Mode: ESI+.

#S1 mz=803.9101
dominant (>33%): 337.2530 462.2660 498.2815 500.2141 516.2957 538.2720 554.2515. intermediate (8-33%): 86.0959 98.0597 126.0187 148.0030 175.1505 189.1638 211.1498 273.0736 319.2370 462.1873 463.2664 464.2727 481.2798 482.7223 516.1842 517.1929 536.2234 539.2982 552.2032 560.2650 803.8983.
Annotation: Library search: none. No formula scored well. Low-mass fragments fit 126.0187 C5H4NO3+, 98.0597 C5H8NO+, 86.0959 C5H12N+. Observed at 5.9 min.

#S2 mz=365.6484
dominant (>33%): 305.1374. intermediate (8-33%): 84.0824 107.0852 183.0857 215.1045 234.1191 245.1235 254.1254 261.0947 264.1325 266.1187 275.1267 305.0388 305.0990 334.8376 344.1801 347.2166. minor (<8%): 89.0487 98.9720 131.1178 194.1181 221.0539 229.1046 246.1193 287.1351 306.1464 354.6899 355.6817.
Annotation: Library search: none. No formula scored well. Low-mass fragments fit 131.1178 C6H15N2O+, 107.0852 C8H11+. Observed at 6.0 min.

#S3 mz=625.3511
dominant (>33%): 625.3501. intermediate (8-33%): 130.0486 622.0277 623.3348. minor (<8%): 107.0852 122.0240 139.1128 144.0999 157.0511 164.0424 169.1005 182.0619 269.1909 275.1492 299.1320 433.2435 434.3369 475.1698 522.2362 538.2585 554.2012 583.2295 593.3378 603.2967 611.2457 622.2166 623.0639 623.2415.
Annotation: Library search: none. No formula scored well. Low-mass fragments fit 169.1005 C13H13+, 130.0486 C5H8NO3+, 107.0852 C8H11+. Observed at 6.2 min.

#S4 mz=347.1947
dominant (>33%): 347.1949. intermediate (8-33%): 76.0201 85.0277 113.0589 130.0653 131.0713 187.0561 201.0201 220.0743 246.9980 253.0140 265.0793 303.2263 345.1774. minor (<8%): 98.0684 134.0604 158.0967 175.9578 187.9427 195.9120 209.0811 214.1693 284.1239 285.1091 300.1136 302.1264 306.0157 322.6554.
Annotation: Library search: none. No formula scored well. Low-mass fragments fit 130.0653 C9H8N+, 85.0277 C4H5O2+. Often a marker: 130.0653 (indole methylene); isomers are possible. Observed at 4.9 min.

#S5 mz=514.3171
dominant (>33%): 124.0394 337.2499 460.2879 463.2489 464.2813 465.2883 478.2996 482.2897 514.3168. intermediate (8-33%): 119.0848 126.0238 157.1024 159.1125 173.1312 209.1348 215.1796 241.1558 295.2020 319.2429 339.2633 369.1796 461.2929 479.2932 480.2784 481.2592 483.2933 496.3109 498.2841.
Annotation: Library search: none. No formula scored well. Losses from the precursor: CH4O to 482.2897. Low-mass fragments fit 173.1312 C13H17+, 124.0394 C6H6NO2+, 119.0848 C9H11+. Observed at 6.4 min.

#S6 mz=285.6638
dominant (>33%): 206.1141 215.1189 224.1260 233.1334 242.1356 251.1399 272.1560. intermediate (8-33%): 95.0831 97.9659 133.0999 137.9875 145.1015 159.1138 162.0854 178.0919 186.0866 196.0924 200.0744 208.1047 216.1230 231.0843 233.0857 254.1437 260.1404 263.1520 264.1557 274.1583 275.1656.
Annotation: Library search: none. No formula scored well. Observed at 6.2 min.

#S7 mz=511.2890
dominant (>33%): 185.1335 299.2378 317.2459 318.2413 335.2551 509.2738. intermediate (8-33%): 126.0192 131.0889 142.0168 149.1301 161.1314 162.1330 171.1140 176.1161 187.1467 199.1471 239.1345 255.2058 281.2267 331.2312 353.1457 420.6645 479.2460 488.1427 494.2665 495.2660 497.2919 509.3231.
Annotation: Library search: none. No formula scored well. Losses from the precursor: C6H8O6 to 335.2551. Low-mass fragments fit 161.1314 C12H17+. Observed at 6.2 min.

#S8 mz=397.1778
dominant (>33%): 234.1479 [C14H20NO2+ loss of C5H9NO3S]. intermediate (8-33%): 176.1052 [C11H14NO+] 216.1362 [C14H18NO+ loss of C5H11NO4S] 235.1530. minor (<8%): 148.0739 395.2725.
Annotation: Best ion formula, uncertain: C19H29N2O5S+. Class: Carboxylic acids and derivatives. Observed at 4.8 min.

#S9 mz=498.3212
dominant (>33%): 165.0894 [C10H13O2+] 337.2509 [C24H33O+ loss of C3H15NO4S] 444.2901 [C27H42NO2S+ loss of 3 H2O] 462.2994 [C27H44NO3S+ loss of 2 H2O] 480.2792 498.3242 [C27H48NO5S+ (precursor)]. intermediate (8-33%): 126.0202 159.1167 [C12H15+] 167.0686 [C9H11O3+] 183.1178 208.0602 [C10H10NO4+] 299.1357 309.2597 [C20H37S+ loss of C7H11NO5] 319.2401 [C24H31+ loss of C3H17NO5S] 321.2051 [C19H29O4+ loss of C8H19NOS] 335.2333 338.2507 [C20H36NOS+ loss of C7H12O4] 355.2664 [C21H39O2S+ loss of C6H9NO3] 380.2995 445.2921 460.2549 463.2680 463.3045 478.2622 479.2501 481.2795 481.3170 496.2763.
Annotation: Best ion formula, uncertain: C27H48NO5S+. This scan alone may not settle the call. Observed at 6.1 min.
Possible structures for C27H47NO5S [M+H]+ (probability): CC(CCC(=O)NCCS(C)(=O)=O)C1CCC2C3C(O)CC4CC(O)CCC4(C)C3CCC12C 0.12; CC(CCC(=O)NCCS(C)=O)C1CCC2C3C(O)CC4CC(O)CCC4(C)C3CC(O)C12C 0.12; CC(CCC(=O)NCCS(C)(=O)=O)C1CCC2C3CCC4CC(O)CCC4(C)C3CC(O)C12C 0.04; CC(CCC(=O)NCCS(=O)(=O)O)C1CCC2C3CC(C)C4CC(O)CCC4(C)C3CCC12C 0.03; other 0.69

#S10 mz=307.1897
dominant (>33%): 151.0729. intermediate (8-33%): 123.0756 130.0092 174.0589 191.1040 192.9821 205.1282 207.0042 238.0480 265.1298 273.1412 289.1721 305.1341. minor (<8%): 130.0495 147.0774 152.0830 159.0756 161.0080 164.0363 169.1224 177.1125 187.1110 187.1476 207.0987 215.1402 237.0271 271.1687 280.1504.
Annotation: Best ion formula, uncertain: C18H27O4+. Some main peaks are unassigned, so the spectrum may be mixed. Observed at 5.9 min.

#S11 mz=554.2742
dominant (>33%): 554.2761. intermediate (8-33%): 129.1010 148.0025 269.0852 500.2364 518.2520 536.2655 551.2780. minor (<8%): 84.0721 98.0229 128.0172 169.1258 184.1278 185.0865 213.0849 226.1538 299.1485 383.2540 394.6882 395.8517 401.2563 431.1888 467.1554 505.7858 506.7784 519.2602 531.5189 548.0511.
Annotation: Best ion formula, uncertain: C26H45NNaO8S+. Observed at 5.0 min.

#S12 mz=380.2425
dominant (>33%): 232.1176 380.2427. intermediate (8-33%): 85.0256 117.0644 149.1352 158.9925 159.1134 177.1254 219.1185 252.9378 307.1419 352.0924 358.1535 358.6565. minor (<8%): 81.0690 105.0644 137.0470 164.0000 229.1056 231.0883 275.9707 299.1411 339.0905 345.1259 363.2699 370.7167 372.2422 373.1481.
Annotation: Best ion formula, uncertain: C21H34NO5+. Observed at 6.1 min.

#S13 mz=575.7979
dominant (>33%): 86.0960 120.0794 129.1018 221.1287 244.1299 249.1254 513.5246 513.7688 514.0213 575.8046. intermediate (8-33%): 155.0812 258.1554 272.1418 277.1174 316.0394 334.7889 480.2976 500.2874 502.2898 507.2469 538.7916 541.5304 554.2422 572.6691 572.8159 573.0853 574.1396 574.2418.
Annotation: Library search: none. No formula scored well. Low-mass fragments fit 129.1018 C6H13N2O+, 120.0794 C8H10N+, 86.0960 C5H12N+. Often a marker: 120.0794 (phenylalanine immonium), 86.0960 (leucine or isoleucine immonium); isomers are possible. Observed at 5.1 min.

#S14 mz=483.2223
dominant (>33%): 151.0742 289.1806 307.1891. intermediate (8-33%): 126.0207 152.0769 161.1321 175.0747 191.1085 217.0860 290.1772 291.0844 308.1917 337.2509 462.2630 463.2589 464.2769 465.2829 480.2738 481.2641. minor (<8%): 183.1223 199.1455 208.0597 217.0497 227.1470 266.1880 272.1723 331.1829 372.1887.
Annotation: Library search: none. No formula scored well. Losses from the precursor: C6H8O6 to 307.1891. Low-mass fragments fit 161.1321 C12H17+. Observed at 5.9 min.

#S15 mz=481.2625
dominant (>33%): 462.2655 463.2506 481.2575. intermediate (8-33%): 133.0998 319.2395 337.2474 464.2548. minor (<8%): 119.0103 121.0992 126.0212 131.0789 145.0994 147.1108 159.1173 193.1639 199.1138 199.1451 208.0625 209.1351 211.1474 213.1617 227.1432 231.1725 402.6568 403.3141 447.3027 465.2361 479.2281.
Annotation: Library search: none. No formula scored well. Losses from the precursor: H2O to 463.2506. Low-mass fragments fit 133.0998 C10H13+. Observed at 6.3 min.

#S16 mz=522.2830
dominant (>33%): 148.0020 486.2669 504.2742 [C26H43NNaO5S+ loss of H2O] 520.2679. intermediate (8-33%): 487.2688 488.2596 498.4933 505.2776 506.2672. minor (<8%): 91.0518 95.0097 106.0533 121.0974 149.0063 150.0006 167.1107 188.1587 203.0794 215.1865 282.9246 299.1368 360.2610 424.3329 466.2705 498.9969 507.2198 508.0042 519.3229.
Annotation: Best ion formula, uncertain: C26H45NNaO6S+. Class: Steroids and steroid derivatives. Observed at 6.0 min.
Possible structures for C26H45NO6S [M+Na]+ (probability): Taurodeoxycholic acid, CC(CCC(=O)NCCS(=O)(=O)O)C1CCC2C3CCC4CC(O)CCC4(C)C3CC(O)C12C 0.10; Taurochenodeoxycholic acid, CC(CCC(=O)NCCS(=O)(=O)O)C1CCC2C3C(O)CC4CC(O)CCC4(C)C3CCC12C 0.04; other 0.86

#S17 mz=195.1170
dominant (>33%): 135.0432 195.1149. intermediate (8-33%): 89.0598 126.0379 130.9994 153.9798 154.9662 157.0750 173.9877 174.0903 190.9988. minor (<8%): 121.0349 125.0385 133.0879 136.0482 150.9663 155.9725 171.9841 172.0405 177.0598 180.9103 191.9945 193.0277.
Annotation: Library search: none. No formula scored well. Low-mass fragments fit 89.0598 C4H9O2+. Observed at 5.6 min.

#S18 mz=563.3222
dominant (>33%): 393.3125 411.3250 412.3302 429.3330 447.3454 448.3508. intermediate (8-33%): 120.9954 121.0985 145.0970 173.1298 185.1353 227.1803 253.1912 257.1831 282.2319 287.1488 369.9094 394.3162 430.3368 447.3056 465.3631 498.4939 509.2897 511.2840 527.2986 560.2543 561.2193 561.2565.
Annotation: Best ion formula, uncertain: C28H51O9S+. Some main peaks are unassigned, so the spectrum may be mixed. Observed at 6.2 min.

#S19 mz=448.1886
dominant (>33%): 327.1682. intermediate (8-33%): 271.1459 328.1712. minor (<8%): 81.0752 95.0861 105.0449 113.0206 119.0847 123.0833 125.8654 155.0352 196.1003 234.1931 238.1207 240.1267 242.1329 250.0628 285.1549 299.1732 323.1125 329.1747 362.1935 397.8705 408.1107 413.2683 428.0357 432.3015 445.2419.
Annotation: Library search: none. Formula candidates: C22H30N3O5S+, score 0.19. Observed at 6.1 min.

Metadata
Organism: Mus musculus
MS platform: Bruker impact HD (Q-TOF)
Preparation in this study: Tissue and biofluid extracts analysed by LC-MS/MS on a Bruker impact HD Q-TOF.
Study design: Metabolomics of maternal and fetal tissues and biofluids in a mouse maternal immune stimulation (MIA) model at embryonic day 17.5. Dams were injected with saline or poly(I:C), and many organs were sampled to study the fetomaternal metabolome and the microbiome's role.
Time: embryonic day 17.5
Project: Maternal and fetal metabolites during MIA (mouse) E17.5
Tags: Microbiome, pregnancy, fetomaternal
